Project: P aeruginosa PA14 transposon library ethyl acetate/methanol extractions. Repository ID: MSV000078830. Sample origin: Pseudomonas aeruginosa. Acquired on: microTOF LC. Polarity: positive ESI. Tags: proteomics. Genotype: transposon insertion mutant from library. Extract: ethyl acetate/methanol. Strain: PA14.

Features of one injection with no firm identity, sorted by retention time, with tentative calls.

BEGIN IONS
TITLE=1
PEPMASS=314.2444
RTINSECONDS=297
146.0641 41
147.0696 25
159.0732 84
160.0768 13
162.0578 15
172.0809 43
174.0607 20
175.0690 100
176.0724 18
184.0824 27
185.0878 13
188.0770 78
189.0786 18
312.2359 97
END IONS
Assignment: Tentative composition C21H32NO+. Much of the strong signal is not assigned to this ion.

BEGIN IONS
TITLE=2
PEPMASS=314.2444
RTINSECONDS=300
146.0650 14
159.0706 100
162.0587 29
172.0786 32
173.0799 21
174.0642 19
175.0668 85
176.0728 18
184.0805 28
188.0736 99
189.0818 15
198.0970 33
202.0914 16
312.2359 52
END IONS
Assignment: Tentative composition C21H32NO+. Much of the strong signal is not assigned to this ion.

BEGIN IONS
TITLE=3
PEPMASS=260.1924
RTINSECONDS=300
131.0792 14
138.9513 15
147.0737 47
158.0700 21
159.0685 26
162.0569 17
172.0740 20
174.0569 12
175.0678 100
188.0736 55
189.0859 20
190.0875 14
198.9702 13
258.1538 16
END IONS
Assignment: Reads as calcium adduct ion (CaC12H30NO2+). Confidence 0.53.

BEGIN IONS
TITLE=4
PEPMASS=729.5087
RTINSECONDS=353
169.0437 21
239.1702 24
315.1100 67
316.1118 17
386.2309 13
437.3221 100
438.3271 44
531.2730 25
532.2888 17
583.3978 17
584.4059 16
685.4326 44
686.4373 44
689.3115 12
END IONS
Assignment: Tentative composition C40H74O9P+.

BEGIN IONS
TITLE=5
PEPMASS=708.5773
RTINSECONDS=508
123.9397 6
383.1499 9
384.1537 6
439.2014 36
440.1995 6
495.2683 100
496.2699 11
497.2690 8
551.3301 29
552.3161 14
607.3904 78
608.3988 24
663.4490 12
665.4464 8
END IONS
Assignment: Tentative composition C40H79NNaO7+. This ion alone may not settle the call. Much of the strong signal is not assigned to this ion.
